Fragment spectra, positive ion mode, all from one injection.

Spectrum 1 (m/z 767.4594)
- moz: 109.1024 abundance: 18 label: C8H13+
- moz: 121.1021 abundance: 16 label: C9H13+
- moz: 133.1028 abundance: 14
- moz: 141.0172 abundance: 35
- moz: 159.0272 abundance: 20
- moz: 161.1349 abundance: 14
- moz: 175.1465 abundance: 13
- moz: 203.1794 abundance: 25 label: C15H23+
- moz: 215.1828 abundance: 12
- moz: 405.3531 abundance: 13 label: C30H45+
- moz: 423.3612 abundance: 82 label: C30H47O+
- moz: 441.3711 abundance: 100 label: C30H49O2+
- moz: 442.3792 abundance: 26 label: C30H50O2+•
- moz: 599.3933 abundance: 23 label: C36H55O7+ loss of C5H12O6
What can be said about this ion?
Ion formula C41H67O13+; adduct and structure open. A better scan would help confirm this. Confidence 0.92. Retention time: 229 s.

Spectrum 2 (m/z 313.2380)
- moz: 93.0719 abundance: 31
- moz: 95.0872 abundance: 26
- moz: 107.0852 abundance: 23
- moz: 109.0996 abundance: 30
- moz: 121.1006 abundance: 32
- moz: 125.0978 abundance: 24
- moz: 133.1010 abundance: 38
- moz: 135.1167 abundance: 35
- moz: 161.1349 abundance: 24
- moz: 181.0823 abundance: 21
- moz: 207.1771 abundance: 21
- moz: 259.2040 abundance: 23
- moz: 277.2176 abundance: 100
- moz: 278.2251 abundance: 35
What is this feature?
Likely formula C18H32O4 ([M+H]+, ion C18H33O4+). Retention time: 234 s.

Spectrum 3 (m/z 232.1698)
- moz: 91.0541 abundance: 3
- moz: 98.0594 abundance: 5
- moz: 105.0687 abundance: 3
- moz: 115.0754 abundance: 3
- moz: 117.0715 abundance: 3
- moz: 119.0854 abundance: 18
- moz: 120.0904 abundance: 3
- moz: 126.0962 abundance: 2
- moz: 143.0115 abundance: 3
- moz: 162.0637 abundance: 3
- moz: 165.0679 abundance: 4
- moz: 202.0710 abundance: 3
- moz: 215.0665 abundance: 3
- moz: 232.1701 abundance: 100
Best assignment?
Best ion formula, uncertain: C15H22NO+. Retention time: 232 s.

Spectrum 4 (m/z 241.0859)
- moz: 123.0808 abundance: 3
- moz: 151.0542 abundance: 4
- moz: 152.0606 abundance: 24
- moz: 153.0699 abundance: 10 label: C12H9+ loss of C3H4O3
- moz: 156.0814 abundance: 4
- moz: 177.1310 abundance: 3
- moz: 190.9988 abundance: 3
- moz: 207.0348 abundance: 3
- moz: 209.0609 abundance: 100 label: C14H9O2+ loss of CH4O
- moz: 209.1003 abundance: 3
- moz: 210.0658 abundance: 16
- moz: 223.0145 abundance: 3
- moz: 223.0657 abundance: 5
- moz: 225.0423 abundance: 8
What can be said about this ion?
Likely formula C15H12O3 ([M+H]+, ion C15H13O3+). A better scan would help confirm this. Confidence 0.76. Retention time: 230 s.
Structure candidates for C15H12O3 [M+H]+, most likely first: Methyl 2-benzoylbenzoate, COC(=O)c1ccccc1C(=O)c1ccccc1 (0.28); other (0.72)

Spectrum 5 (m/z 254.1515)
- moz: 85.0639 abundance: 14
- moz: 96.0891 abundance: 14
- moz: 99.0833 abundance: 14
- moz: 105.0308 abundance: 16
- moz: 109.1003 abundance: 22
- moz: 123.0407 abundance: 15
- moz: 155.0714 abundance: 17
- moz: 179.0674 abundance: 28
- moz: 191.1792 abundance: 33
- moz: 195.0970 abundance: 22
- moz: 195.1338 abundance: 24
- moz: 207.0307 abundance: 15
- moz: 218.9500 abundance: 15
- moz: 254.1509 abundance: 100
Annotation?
Ion formula C15H21NNaO+; adduct and structure open. Another ion of the same compound would help confirm this. Retention time: 233 s.

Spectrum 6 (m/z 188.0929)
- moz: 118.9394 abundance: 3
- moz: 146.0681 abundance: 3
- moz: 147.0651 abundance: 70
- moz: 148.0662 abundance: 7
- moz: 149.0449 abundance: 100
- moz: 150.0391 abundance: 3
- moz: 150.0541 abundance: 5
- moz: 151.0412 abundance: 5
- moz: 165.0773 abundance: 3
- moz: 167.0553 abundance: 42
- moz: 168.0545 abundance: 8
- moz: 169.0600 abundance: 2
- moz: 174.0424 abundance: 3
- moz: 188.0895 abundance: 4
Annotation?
Reads as siloxane background ion. Confidence 0.95. Retention time: 231 s.

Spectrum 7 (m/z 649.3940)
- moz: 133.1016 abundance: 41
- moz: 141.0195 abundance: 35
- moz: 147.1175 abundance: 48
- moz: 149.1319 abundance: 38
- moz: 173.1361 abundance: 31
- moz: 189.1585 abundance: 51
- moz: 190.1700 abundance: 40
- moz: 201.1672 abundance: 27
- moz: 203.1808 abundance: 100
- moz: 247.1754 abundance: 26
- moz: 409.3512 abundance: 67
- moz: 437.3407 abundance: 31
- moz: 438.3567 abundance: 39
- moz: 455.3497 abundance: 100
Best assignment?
Likely formula C36H56O10 ([M+H]+, ion C36H57O10+). Retention time: 230 s.

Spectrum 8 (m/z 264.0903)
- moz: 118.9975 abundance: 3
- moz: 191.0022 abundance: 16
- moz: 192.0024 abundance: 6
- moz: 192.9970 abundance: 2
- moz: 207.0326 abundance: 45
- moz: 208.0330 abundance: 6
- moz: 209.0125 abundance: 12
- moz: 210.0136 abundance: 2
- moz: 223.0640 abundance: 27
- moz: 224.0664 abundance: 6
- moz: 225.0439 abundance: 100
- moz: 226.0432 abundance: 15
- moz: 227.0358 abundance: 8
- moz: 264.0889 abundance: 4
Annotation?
Reads as siloxane background ion. Confidence 0.95. Retention time: 233 s.

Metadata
Source: Eggerthella lenta
Instrument: maXis
Preparation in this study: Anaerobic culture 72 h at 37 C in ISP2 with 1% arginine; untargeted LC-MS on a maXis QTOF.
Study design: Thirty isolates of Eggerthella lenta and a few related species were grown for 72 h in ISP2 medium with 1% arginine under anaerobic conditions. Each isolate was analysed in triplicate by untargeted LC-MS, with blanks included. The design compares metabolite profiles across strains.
This injection: time: 72 h; medium: ISP2 with 1% arginine; strain: AN51LG; setting: anaerobic, 37 C; method: maXis
Dataset: UCSF E lenta cultures of 30 isolates
MassIVE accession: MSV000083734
